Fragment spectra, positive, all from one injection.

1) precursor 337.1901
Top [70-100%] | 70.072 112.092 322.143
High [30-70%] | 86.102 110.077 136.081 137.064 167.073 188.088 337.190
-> Tentative composition C16H25N4O4+. A better scan would help confirm this. Much of the strong signal is not assigned to this ion. Eluted at 181 s.

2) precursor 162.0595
Top [70-100%] | 116.054 [C5H10NS+ loss of CH2O2]
High [30-70%] | 89.044 134.065 [C5H12NOS+ loss of CO] 144.050 [C6H10NOS+ loss of H2O] 162.060 [C6H12NO2S+ precursor]
Mid [10-30%] | 107.055 [C4H11OS+ loss of C2HNO] 117.061
Low [0-10%] | 106.070 [C4H12NS+ loss of C2O2] 133.057 145.055
-> Tentative composition C6H12NO2S+. A better scan would help confirm this. Confidence 0.86. Eluted at 158 s.

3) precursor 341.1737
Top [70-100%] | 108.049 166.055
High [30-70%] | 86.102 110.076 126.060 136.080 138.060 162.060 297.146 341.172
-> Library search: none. No formula scored well. Eluted at 180 s.

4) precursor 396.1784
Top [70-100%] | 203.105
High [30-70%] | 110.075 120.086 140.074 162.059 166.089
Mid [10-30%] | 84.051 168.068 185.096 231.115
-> C18H26N3O7+; most likely C18H25N3O7 as [M+H]+. No structure assigned. Eluted at 169 s.

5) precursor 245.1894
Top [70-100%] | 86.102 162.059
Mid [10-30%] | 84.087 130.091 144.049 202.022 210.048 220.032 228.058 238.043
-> Tentative composition C12H25N2O3+. A better scan would help confirm this. Much of the strong signal is not assigned to this ion. Eluted at 168 s.

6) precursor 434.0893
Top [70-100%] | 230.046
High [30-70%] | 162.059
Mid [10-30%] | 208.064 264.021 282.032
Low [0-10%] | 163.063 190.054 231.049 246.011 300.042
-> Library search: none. Tentative formulas, best first: C15H20N3O10S+, score 0.26. Eluted at 162 s.

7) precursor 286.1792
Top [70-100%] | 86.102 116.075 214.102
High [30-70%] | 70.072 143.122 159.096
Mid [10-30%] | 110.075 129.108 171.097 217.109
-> C13H24N3O4+; most likely C13H23N3O4 as [M+H]+. No structure assigned. Much of the strong signal is not assigned to this ion. Eluted at 173 s.

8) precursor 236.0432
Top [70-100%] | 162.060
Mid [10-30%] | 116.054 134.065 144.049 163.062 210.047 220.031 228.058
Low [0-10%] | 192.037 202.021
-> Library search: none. Tentative formulas, best first: C8H14NO3S2+, score 0.15. Eluted at 160 s.

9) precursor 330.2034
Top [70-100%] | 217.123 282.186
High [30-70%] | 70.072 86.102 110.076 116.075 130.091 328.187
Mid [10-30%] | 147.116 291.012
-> C15H28N3O5+; most likely C15H27N3O5 as [M+H]+. No structure assigned. Much of the strong signal is not assigned to this ion. Eluted at 152 s.

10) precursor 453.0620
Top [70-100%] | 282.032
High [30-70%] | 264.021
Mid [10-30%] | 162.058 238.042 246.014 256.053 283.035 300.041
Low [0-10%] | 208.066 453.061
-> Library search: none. Tentative formulas, best first: C18H17N2O10S+, score 0.22. Eluted at 162 s.

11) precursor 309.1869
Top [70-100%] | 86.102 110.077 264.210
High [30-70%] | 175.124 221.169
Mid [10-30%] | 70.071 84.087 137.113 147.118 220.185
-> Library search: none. No formula scored well. Low-mass fragments fit 147.118 C11H15+. Eluted at 173 s.

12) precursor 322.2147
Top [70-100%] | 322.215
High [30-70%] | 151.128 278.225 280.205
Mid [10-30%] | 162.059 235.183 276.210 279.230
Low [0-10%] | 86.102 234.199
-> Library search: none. No formula scored well. Mass differences fit C2H2O to 280.205, CO2 to 278.225, CH2O2 to 276.210. Eluted at 167 s.

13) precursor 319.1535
Top [70-100%] | 277.132 [C13H17N4O3+ loss of CH2N2]
High [30-70%] | 151.127 259.122 [C13H15N4O2+ loss of CH4N2O]
Mid [10-30%] | 231.080 235.183 278.225 280.204 284.117 [C14H14N5O2+ loss of H2O + NH3] 302.128 [C14H16N5O3+ loss of NH3]
Low [0-10%] | 276.210
-> Tentative composition C14H19N6O3+. A better scan would help confirm this. Confidence 0.75. Eluted at 170 s.

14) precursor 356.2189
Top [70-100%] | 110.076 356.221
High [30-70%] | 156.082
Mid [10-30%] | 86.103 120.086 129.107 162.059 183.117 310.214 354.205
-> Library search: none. No formula scored well. Mass differences fit CH2O2 to 310.214. Low-mass fragments fit 156.082 C11H10N+. Eluted at 173 s.

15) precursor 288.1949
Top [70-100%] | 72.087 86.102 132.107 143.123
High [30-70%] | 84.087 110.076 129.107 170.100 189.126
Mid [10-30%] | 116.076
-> Tentative composition C13H26N3O4+. A better scan would help confirm this. Much of the strong signal is not assigned to this ion. Eluted at 182 s.

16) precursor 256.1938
Top [70-100%] | 256.194 [C14H26NO3+ precursor]
High [30-70%] | 220.173 238.184 [C14H24NO2+ loss of H2O]
Low [0-10%] | 94.071 96.086 108.085 120.086 192.180 221.176 239.185
-> C14H26NO3+; most likely C14H25NO3 as [M+H]+. No structure assigned. A better scan would help confirm this. Confidence 0.79. Eluted at 177 s.

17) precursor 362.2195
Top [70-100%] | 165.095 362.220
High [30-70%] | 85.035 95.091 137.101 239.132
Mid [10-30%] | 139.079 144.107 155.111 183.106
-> Tentative composition C17H32NO7+. Much of the strong signal is not assigned to this ion. Eluted at 178 s.

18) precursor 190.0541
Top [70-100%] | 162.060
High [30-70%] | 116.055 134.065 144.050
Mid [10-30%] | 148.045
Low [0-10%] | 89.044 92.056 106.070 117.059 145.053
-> Reads as metal adduct ion. Confidence 0.68. Eluted at 159 s.

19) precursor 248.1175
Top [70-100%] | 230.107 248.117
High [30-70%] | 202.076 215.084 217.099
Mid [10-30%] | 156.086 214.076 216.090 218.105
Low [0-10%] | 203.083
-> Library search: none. Tentative formulas, best first: C10H19ClN3O2+, score 0.13. Mass differences fit H2O to 230.107, C2H6O to 202.076. Eluted at 152 s.

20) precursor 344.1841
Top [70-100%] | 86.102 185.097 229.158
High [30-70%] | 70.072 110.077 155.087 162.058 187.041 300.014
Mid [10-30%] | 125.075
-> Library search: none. No formula scored well. Low-mass fragments fit 155.087 C12H11+. Eluted at 163 s.

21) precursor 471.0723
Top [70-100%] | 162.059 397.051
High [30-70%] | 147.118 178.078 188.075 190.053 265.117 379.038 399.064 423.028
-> Reads as metal adduct ion. Confidence 0.60. Eluted at 164 s.

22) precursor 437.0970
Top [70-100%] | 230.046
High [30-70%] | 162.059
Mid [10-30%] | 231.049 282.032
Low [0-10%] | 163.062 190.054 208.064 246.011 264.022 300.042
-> Tentative composition C20H18N2NaO8+. Confidence 0.87. Eluted at 161 s.

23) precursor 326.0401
Top [70-100%] | 233.040 246.049 279.998 [C9H6N5O2S2+ loss of C2H6O]
High [30-70%] | 162.059 260.026 261.035 295.021 308.031 [C11H10N5O2S2+ loss of H2O] 326.040 [C11H12N5O3S2+ precursor]
Mid [10-30%] | 264.005
-> [M+H]+ of C11H11N5O3S2, probably Urothion, CSc1c(C(O)CO)sc2nc3nc(N)[nH]c(=O)c3nc12. Confidence 0.80. Eluted at 165 s.
Candidates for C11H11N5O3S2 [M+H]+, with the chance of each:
  0.80 Urothion, CSc1c(C(O)CO)sc2nc3nc(N)[nH]c(=O)c3nc12
  0.20 something else

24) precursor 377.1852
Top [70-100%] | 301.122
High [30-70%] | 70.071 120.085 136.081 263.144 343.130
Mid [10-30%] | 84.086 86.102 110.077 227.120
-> Tentative composition C18H25N4O5+. A better scan would help confirm this. Eluted at 182 s.

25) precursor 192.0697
Top [70-100%] | 146.065 [C6H12NOS+ loss of CH2O2]
High [30-70%] | 128.054 [C6H10NS+ loss of CH2O2 + H2O]
Mid [10-30%] | 132.049 [C5H10NOS+ loss of C2H4O2]
Low [0-10%] | 118.070 [C5H12NS+ loss of C2H2O3] 129.055 147.068
-> [M+H]+ of C7H13NO3S; best candidate, uncertain: N-acetyl-dl-methionine, CSCCC(NC(C)=O)C(=O)O. Confidence 0.52. Eluted at 184 s.
Candidates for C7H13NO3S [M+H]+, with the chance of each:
  0.52 N-acetyl-dl-methionine, CSCCC(NC(C)=O)C(=O)O
  0.05 CC(=O)CNC(CCS)C(=O)O
  0.43 something else

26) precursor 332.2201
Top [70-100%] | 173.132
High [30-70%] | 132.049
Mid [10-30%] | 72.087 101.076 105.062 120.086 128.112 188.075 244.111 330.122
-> C15H30N3O5+; most likely C15H29N3O5 as [M+H]+. No structure assigned. Much of the strong signal is not assigned to this ion. Eluted at 177 s.

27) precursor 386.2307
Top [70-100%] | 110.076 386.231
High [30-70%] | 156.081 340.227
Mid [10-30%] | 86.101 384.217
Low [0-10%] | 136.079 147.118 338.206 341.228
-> Tentative composition C18H32N3O6+. A better scan would help confirm this. Eluted at 169 s.

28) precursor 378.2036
Top [70-100%] | 279.137 [C14H19N2O4+ loss of C3H10NNaO]
High [30-70%] | 70.072 120.086 136.080 216.093 234.128
Mid [10-30%] | 171.152 231.102 246.100 286.095
-> Tentative composition C17H29N3NaO5+. This ion alone may not settle the call. Confidence 0.79. Eluted at 172 s.

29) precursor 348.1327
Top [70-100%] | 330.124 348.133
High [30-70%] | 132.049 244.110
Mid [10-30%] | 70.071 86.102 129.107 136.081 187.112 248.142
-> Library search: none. No formula scored well. Mass differences fit H2O to 330.124. Eluted at 179 s.

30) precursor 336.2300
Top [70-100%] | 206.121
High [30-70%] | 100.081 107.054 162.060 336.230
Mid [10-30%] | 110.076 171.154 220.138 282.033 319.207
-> The ion is C18H30N3O3+. A better scan would help confirm this. Much of the strong signal is not assigned to this ion. Eluted at 166 s.

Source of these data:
Species: Mus musculus
Mass spectrometer: impact
Sample metadata: treatment: uninfected control; latitude and longitude as deposited: 32.84 N, 117.26 W; infection phase: post; health: healthy; method: LC-MS C18 positive ESI, maXis Impact; extract: 50% methanol; time: day 7 post-infection; material: feces
